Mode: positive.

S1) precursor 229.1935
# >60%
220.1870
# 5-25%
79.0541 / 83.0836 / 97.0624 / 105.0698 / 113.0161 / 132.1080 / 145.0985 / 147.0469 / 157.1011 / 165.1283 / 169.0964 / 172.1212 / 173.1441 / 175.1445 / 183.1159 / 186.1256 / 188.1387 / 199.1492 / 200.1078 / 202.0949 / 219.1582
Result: Fragments with one fitting formula: 157.1011 C12H13+, 105.0698 C8H9+, 79.0541 C6H7+. No formula scored well. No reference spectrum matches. RT = 3.9 min

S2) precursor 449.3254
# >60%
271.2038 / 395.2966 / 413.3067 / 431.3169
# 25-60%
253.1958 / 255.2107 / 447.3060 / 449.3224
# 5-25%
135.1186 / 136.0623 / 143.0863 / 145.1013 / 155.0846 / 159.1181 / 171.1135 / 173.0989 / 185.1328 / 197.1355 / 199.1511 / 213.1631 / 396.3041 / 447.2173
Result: The ion is C27H45O5+. RT = 3.9 min

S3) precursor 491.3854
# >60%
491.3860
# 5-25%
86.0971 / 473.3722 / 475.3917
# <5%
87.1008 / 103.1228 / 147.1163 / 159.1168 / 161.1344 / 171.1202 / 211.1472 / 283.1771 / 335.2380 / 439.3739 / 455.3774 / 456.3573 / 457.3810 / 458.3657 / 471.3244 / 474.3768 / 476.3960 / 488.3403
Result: Best ion formula, uncertain: C29H51N2O4+. RT = 3.8 min

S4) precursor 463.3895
# >60%
463.3891 [C28H51N2O3+ precursor]
# 5-25%
445.3808 [C28H49N2O2+] / 446.3618 [C28H48NO3+] / 447.3662
# <5%
136.0694 / 147.1178 [C11H15+] / 159.1157 / 161.1349 / 171.1176 [C13H15+] / 220.1096 / 253.1306 / 339.2648 [C19H35N2O3+] / 349.1928 / 411.3432 / 427.3640 / 428.3571 / 443.3625 / 445.2528 / 445.2854 / 447.3029 / 461.2882 / 461.3832
Result: Best ion formula, uncertain: C28H51N2O3+. RT = 3.8 min

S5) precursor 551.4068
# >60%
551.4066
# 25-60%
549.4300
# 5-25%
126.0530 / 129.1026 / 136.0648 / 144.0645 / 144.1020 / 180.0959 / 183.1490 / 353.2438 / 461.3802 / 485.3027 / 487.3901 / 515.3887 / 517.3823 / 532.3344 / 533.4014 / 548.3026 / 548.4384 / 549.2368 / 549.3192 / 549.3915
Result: Neutral losses: 2 H2O to 515.3887, CH2O2 + H2O to 487.3901. No formula scored well. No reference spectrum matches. RT = 3.8 min

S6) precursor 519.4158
# >60%
519.4155 [C31H55N2O4+ precursor]
# 25-60%
448.3431 [C27H46NO4+]
# 5-25%
449.3447
# <5%
126.0223 / 184.0739 / 450.3487 / 516.3354 / 516.3776 / 517.3478
Result: Best ion formula, uncertain: C31H55N2O4+. This ion alone may not settle the call. RT = 3.8 min

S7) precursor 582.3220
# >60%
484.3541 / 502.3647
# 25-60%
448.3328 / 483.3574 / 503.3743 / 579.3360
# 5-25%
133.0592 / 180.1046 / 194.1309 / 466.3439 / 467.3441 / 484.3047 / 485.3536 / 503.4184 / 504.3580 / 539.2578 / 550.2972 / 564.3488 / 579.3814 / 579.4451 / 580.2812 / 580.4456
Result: Best ion formula, uncertain: C29H48N3O7S+. This scan alone may not settle the call. RT = 3.8 min

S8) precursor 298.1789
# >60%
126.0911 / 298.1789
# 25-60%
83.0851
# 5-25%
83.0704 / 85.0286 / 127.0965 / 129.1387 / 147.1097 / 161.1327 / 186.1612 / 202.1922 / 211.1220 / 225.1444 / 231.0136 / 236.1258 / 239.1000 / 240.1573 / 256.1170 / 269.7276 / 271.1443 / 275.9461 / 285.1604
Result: Fragments with one fitting formula: 161.1327 C12H17+, 129.1387 C7H17N2+, 85.0286 C4H5O2+, 83.0851 C6H11+. Candidate ion formulas, none certain: C19H24NO2+ (score 0.09, explains 31%). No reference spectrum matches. RT = 3.8 min

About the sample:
Sample origin: Mus musculus
Acquired on: maXis
Material: cecum
Treatment: poly I:C, Streptococcus
Project: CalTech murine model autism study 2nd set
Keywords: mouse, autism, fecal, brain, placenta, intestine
